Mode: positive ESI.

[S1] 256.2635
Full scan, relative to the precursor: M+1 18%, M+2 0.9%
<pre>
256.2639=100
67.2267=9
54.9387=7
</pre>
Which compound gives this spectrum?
Ion formula C16H34NO+; adduct and structure open. This scan alone may not settle the call. RT = 164 s

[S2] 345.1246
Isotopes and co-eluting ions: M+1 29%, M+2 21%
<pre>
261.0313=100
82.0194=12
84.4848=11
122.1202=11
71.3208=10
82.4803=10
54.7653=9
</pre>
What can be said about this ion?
Ion formula probably C19H22O4P+. RT = 163 s.
Peak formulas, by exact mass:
261.0313 C13H10O4P+ loss of C6H12

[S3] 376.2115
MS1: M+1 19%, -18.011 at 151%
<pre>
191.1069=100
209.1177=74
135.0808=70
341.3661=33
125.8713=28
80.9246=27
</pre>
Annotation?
[M+NH4]+ of C21H26O5, probably Bisphenol A (2,3-dihydroxypropyl) glycidyl ether, CC(C)(c1ccc(OCC(O)CO)cc1)c1ccc(OCC2CO2)cc1. Likely class: Benzene and substituted derivatives. RT = 154 s.
Structure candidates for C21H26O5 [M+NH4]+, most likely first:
Bisphenol A (2,3-dihydroxypropyl) glycidyl ether, CC(C)(c1ccc(OCC(O)CO)cc1)c1ccc(OCC2CO2)cc1: 85%
other: 15%
Peak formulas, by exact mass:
135.0808 C9H11O+
191.1069 C12H15O2+ (piece *C(C)(C)c1ccc(OCC2CO2)cc1)
209.1177 C12H17O3+ (piece *C(C)(C)c1ccc(OCC(O)CO)cc1)

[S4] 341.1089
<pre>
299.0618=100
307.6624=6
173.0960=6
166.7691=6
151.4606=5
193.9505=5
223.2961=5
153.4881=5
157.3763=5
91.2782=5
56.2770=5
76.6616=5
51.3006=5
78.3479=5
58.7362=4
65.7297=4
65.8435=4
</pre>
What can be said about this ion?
Reads as siloxane background ion. This scan alone may not settle the call. RT = 167 s

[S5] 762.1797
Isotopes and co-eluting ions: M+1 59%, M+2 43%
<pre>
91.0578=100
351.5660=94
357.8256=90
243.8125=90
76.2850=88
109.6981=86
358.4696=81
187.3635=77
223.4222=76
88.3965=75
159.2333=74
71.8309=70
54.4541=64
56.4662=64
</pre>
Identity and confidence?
Reads as siloxane background ion. This scan alone may not settle the call. RT = 155 s

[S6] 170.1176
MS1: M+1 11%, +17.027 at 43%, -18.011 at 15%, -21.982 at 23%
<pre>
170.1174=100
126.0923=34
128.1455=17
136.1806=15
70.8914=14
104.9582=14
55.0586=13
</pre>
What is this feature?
Ion formula probably C9H16NO2+. RT = 166 s

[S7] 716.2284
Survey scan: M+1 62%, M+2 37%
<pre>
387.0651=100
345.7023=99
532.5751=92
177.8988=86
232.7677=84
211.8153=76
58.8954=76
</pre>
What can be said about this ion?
Reads as siloxane background ion. This scan alone may not settle the call. RT = 154 s

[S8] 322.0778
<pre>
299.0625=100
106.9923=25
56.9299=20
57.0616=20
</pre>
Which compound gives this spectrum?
Reads as siloxane background ion. This scan alone may not settle the call. RT = 166 s

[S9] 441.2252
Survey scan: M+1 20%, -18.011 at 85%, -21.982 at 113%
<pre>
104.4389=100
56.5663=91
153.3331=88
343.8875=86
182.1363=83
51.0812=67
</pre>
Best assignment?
Ion formula probably C24H34NaO6+. Another ion of the same compound would help confirm this. Some main peaks are unassigned, so the spectrum may be mixed. RT = 168 s

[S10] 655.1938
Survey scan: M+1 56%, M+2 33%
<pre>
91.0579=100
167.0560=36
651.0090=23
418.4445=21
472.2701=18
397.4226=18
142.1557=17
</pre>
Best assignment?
Reads as siloxane background ion. This scan alone may not settle the call. RT = 154 s

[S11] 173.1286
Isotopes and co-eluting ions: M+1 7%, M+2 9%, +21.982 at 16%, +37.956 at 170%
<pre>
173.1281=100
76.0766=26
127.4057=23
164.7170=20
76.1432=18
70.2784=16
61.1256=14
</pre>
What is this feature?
Ion formula C8H17N2O2+; adduct and structure open. This scan alone may not settle the call. RT = 170 s

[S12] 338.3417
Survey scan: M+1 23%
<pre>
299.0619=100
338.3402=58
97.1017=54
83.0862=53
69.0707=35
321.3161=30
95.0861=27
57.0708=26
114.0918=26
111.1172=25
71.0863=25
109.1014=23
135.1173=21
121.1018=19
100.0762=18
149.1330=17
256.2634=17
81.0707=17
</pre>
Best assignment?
Mass differences fit NH3 to 321.3161. RT = 163 s

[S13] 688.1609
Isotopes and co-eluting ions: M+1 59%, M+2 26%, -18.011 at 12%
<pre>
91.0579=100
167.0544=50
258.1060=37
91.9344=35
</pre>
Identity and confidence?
Reads as siloxane background ion. This scan alone may not settle the call. RT = 159 s

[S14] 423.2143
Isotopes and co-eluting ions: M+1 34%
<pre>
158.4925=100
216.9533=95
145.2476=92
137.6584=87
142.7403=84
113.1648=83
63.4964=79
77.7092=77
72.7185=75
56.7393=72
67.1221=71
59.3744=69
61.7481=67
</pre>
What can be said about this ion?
Ion formula C24H32NaO5+; adduct and structure open. Another ion of the same compound would help confirm this. Some main peaks are unassigned, so the spectrum may be mixed. RT = 161 s

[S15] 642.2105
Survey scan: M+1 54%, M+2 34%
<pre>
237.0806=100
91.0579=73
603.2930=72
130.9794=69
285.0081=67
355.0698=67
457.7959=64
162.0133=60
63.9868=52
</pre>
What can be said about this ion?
Reads as siloxane background ion. This scan alone may not settle the call. RT = 167 s

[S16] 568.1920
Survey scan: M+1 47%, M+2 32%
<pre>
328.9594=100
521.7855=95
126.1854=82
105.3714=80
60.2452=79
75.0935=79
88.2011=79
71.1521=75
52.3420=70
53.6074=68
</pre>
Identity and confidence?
Reads as siloxane background ion. This scan alone may not settle the call. RT = 168 s

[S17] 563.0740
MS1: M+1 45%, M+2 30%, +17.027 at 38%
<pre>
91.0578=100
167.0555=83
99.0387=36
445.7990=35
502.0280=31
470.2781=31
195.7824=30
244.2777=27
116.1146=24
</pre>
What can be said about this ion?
Reads as siloxane background ion. This scan alone may not settle the call. RT = 154 s

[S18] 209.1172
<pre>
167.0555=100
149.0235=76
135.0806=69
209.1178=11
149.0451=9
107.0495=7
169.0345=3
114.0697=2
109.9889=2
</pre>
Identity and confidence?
Ion formula probably C12H17O3+. May be an in-source fragment. Some main peaks are unassigned, so the spectrum may be mixed. The spectrum may be mixed. RT = 163 s

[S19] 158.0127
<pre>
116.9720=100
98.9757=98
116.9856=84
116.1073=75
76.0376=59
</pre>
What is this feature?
Reads as inorganic or metal-containing ion. The spectrum may be mixed. RT = 169 s

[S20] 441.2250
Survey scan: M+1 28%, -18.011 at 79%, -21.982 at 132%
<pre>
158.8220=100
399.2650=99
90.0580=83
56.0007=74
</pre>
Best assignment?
Ion formula C24H34NaO6+; adduct and structure open. Another ion of the same compound would help confirm this. Some main peaks are unassigned, so the spectrum may be mixed. RT = 158 s

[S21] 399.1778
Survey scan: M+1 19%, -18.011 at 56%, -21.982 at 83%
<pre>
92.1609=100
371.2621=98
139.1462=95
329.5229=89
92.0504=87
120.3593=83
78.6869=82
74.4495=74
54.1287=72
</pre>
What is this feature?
Ion formula probably C21H28NaO6+. Another ion of the same compound would help confirm this. Some main peaks are unassigned, so the spectrum may be mixed. RT = 165 s

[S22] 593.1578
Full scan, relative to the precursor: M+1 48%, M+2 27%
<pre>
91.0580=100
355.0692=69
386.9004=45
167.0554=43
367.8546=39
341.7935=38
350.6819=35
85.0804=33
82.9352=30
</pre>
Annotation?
Reads as siloxane background ion. This scan alone may not settle the call. RT = 162 s

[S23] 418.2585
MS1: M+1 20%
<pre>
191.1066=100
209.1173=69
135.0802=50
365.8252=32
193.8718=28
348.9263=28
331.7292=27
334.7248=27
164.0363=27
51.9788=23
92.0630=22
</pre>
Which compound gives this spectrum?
Ion C24H36NO5+, likely [M+NH4]+ of C24H32O5; structure open. Likely class: Benzene and substituted derivatives. This scan alone may not settle the call. RT = 154 s.
Structure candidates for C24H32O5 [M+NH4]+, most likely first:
CCCOCC(O)COc1ccc(C(C)(C)c2ccc(OCC3CO3)cc2)cc1: 24%
CC(C)OCC(O)COc1ccc(C(C)(C)c2ccc(OCC3CO3)cc2)cc1 (in silico): 14%
other: 62%
Peak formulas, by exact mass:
92.0630 C7H8+•
135.0802 C9H11O+
191.1066 C12H15O2+
209.1173 C12H17O3+

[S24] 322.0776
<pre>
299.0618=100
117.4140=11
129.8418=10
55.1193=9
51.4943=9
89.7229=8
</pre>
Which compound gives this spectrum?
Reads as siloxane background ion. This scan alone may not settle the call. RT = 156 s

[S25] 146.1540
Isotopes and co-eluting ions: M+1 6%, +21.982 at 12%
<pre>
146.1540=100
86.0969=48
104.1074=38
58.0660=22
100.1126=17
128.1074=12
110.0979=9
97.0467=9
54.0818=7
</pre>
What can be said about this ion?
Ion C8H20NO+, likely [M+H]+ of C8H19NO; structure open. Likely class: Organonitrogen compounds. RT = 158 s.
Structure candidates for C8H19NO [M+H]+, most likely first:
N-ethyl-N-propylpropan-1-amine oxide, CCC[N+]([O-])(CC)CCC: 31%
CCCC[N+](C)([O-])CCC (in silico): 6%
other: 63%
Peak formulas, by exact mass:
58.0660 C3H8N+ loss of C5H12O
86.0969 C5H12N+ loss of C3H8O
100.1126 C6H14N+ loss of C2H6O
104.1074 C5H14NO+ loss of C3H6
146.1540 C8H20NO+ precursor

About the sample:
Sample origin: Homo sapiens
MS platform: Thermo Scientific Q Exactive Orbitrap
Sample metadata: method: lipidomics positive mode; time: run-in start (before transplantation); material: cerebrospinal fluid; treatment: intracerebroventricular transplantation of allogeneic neural stem cells; clinical group: secondary progressive multiple sclerosis; time group: START
Dataset: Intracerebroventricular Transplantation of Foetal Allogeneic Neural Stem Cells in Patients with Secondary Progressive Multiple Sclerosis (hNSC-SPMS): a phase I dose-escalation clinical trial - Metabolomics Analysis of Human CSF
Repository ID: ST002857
